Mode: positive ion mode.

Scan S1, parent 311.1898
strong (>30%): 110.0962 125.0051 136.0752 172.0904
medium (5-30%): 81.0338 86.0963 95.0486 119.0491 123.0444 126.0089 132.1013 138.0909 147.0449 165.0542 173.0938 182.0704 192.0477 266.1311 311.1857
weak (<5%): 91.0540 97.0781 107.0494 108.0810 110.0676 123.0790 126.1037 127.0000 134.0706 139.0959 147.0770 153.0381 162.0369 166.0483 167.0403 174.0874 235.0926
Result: Tentative formulas, best first: C15H27N4OS+, score 0.09. Mass differences fit C2H7N to 266.1311. Fragments with one fitting formula: 110.0962 C7H12N+, 86.0963 C5H12N+. RT 22 s.

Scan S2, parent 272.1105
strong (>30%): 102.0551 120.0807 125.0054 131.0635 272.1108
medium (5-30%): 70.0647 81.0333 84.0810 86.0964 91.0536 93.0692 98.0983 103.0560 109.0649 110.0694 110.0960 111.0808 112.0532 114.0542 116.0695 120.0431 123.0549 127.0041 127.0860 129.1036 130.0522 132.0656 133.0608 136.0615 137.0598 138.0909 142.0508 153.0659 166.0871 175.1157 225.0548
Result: Tentative composition C10H19NNaO6+. This ion alone may not settle the call. RT 27 s.

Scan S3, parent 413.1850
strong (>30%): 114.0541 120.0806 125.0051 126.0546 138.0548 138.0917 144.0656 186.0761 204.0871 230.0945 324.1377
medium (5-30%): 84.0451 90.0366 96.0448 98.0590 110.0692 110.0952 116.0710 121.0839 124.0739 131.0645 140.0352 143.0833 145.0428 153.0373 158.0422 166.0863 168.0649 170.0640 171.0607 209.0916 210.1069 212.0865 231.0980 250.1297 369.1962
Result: Mass differences fit CO2 to 369.1962, C8H13NO5 to 210.1069. Fragments with one fitting formula: 120.0806 C8H10N+, 116.0710 C5H10NO2+, 84.0451 C4H6NO+. RT 27 s.

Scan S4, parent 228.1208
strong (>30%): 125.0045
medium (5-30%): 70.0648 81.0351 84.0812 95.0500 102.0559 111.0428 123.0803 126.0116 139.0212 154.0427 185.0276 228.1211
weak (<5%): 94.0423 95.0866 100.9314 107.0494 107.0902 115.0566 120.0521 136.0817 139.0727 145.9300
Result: Fragments with one fitting formula: 102.0559 C4H8NO2+, 84.0812 C5H10N+, 70.0648 C4H8N+. RT 37 s.

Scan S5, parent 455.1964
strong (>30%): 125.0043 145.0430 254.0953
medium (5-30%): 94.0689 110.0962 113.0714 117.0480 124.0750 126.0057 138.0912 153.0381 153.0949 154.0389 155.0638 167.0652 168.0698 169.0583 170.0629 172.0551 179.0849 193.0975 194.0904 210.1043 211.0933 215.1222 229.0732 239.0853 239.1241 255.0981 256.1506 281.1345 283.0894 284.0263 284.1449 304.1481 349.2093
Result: Tentative composition C20H31N4O6S+. RT 69 s.
Annotated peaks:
m/z 284.1449 C18H22NS+ (loss of C2H9N3O6)
m/z 283.0894 C12H15N2O6+ (loss of C8H16N2S)
m/z 254.0953 C11H16N3O2S+
m/z 239.1241 C8H19N2O6+
m/z 215.1222 C10H19N2OS+
m/z 210.1043 C10H16N3S+
m/z 194.0904 C9H12N3O2+
m/z 193.0975 C10H13N2O2+
m/z 170.0629 C8H12NOS+
m/z 169.0583 C7H9N2O3+
m/z 167.0652 C4H11N2O5+
m/z 155.0638 C7H11N2S+
m/z 153.0381 C4H9O6+
m/z 145.0430 C5H9N2OS+
m/z 138.0912 C8H12NO+
m/z 125.0043 C6H5OS+
m/z 124.0750 C7H10NO+
m/z 117.0480 C4H9N2S+
m/z 113.0714 C5H9N2O+
m/z 110.0962 C7H12N+

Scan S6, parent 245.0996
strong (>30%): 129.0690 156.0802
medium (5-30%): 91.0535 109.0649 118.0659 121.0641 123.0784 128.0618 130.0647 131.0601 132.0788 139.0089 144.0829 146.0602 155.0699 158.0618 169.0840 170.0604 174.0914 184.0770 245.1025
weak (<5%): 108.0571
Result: Not annotated. RT 92 s.

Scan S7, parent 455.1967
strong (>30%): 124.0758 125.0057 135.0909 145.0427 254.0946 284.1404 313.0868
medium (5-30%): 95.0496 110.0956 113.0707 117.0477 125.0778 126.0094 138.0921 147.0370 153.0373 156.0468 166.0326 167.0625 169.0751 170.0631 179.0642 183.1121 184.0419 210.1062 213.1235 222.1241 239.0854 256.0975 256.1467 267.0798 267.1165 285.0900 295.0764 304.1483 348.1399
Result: Fragments with one fitting formula: 138.0921 C8H12NO+, 113.0707 C5H9N2O+. RT 132 s.

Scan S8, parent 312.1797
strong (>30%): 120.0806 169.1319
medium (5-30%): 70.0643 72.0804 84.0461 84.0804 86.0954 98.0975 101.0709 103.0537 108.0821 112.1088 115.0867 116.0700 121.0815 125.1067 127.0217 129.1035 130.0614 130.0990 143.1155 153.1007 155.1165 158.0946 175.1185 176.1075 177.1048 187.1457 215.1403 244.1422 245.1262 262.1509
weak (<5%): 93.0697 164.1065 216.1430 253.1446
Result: Ion formula C16H26NO5+; adduct and structure open. This scan alone may not settle the call. RT 190 s.
Annotated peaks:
m/z 253.1446 C14H21O4+ (loss of C2H5NO)
m/z 215.1403 C15H19O+ (loss of CH7NO4)
m/z 187.1457 C14H19+ (loss of C2H7NO5)
m/z 176.1075 C11H14NO+ (loss of C5H12O4)
m/z 164.1065 C10H14NO+ (loss of C6H12O4)
m/z 158.0946 C11H12N+ (loss of C5H14O5)
m/z 120.0806 C8H10N+ (loss of C8H16O5)
m/z 116.0700 C5H10NO2+ (loss of C11H16O3)
m/z 103.0537 C8H7+
m/z 98.0975 C6H12N+
m/z 93.0697 C7H9+
m/z 86.0954 C5H12N+
m/z 84.0804 C5H10N+
m/z 72.0804 C4H10N+
m/z 70.0643 C4H8N+

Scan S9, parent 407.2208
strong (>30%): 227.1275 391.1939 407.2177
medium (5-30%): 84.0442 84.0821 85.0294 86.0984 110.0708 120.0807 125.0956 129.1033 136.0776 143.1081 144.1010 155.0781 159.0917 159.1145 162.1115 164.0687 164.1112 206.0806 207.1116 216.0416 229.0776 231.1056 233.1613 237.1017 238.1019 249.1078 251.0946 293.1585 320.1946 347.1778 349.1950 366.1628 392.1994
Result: Fragments with one fitting formula: 120.0807 C8H10N+, 85.0294 C4H5O2+, 84.0442 C4H6NO+. RT 193 s.

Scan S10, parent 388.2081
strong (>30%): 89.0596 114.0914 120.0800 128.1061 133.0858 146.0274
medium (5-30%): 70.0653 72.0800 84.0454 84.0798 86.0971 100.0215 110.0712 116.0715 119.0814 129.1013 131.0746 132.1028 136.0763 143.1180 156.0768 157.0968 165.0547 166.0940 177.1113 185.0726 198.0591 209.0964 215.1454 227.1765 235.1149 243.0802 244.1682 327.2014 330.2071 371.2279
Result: Fragments with one fitting formula: 132.1028 C6H14NO2+, 116.0715 C5H10NO2+, 89.0596 C4H9O2+, 86.0971 C5H12N+, 84.0798 C5H10N+, 84.0454 C4H6NO+, 72.0800 C4H10N+, 70.0653 C4H8N+. RT 198 s.

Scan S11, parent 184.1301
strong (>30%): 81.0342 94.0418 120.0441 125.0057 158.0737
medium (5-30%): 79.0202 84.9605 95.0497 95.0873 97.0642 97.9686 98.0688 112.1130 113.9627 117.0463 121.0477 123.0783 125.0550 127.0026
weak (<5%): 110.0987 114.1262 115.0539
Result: Unknown. RT 206 s.

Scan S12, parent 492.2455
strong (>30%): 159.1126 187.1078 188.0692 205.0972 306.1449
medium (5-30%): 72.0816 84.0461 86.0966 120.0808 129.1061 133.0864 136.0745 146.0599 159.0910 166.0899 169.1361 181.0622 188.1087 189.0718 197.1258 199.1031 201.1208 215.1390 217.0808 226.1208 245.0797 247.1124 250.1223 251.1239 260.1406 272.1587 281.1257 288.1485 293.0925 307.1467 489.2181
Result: Likely formula C23H33N5O7 ([M+H]+, ion C23H34N5O7+). This scan alone may not settle the call. RT 216 s.
Annotated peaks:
m/z 288.1485 C7H22N5O7+
m/z 272.1587 C12H22N3O4+
m/z 251.1239 C9H19N2O6+
m/z 250.1223 C17H16NO+
m/z 247.1124 C18H15O+
m/z 226.1208 C15H16NO+
m/z 217.0808 C8H13N2O5+
m/z 215.1390 C10H19N2O3+
m/z 205.0972 C11H13N2O2+
m/z 199.1031 C4H15N4O5+
m/z 188.0692 C11H10NO2+
m/z 187.1078 C8H15N2O3+
m/z 159.1126 C7H15N2O2+
m/z 159.0910 C10H11N2+
m/z 146.0599 C9H8NO+
m/z 136.0745 C8H10NO+
m/z 133.0864 C6H13O3+
m/z 120.0808 C8H10N+
m/z 86.0966 C5H12N+
m/z 72.0816 C4H10N+
Candidates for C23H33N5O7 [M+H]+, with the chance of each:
CC(C)C(NC(=O)C(N)CO)C(=O)NC(C(=O)NC(Cc1c[nH]c2ccccc12)C(=O)O)C(C)O (in silico), p=0.17
other, p=0.83

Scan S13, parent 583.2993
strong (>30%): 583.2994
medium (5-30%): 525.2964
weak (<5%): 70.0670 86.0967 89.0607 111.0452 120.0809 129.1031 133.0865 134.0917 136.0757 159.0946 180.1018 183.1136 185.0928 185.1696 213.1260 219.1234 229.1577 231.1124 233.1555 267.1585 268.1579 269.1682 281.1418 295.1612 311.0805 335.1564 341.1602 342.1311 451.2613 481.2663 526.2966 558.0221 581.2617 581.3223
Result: Fragments with one fitting formula: 129.1031 C6H13N2O+, 120.0809 C8H10N+, 89.0607 C4H9O2+, 86.0967 C5H12N+. RT 231 s.

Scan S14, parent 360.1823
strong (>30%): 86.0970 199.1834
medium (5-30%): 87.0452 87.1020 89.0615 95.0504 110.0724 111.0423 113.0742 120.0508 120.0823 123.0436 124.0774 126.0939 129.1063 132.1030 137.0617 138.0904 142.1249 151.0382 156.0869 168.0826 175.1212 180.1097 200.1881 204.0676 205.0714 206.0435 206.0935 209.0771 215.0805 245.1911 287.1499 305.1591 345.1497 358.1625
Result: Fragments with one fitting formula: 87.0452 C4H7O2+, 86.0970 C5H12N+. RT 238 s.

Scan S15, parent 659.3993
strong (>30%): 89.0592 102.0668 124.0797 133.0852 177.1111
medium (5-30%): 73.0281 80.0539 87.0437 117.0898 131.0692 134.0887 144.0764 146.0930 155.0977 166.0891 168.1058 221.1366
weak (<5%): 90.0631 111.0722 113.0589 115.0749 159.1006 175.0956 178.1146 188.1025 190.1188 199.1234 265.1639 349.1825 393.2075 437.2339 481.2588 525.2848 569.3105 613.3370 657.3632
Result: Fragments with one fitting formula: 89.0592 C4H9O2+, 87.0437 C4H7O2+, 73.0281 C3H5O2+. RT 317 s.

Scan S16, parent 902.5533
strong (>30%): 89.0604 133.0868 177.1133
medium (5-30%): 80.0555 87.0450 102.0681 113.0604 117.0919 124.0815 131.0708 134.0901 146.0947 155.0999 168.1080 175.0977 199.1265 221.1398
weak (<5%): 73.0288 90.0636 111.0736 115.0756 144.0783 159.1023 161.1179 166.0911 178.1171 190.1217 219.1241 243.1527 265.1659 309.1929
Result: Fragments with one fitting formula: 117.0919 C6H13O2+, 113.0604 C6H9O2+, 89.0604 C4H9O2+, 87.0450 C4H7O2+. RT 318 s.

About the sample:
Sample origin: Homo sapiens
MS platform: maXis
This injection: extract: 90% ethanol, resuspended in 50% methanol; material: feces (swab extract); method: C18 RP-UHPLC, positive ESI, Bruker maXis Impact HD
Data set: feeding study
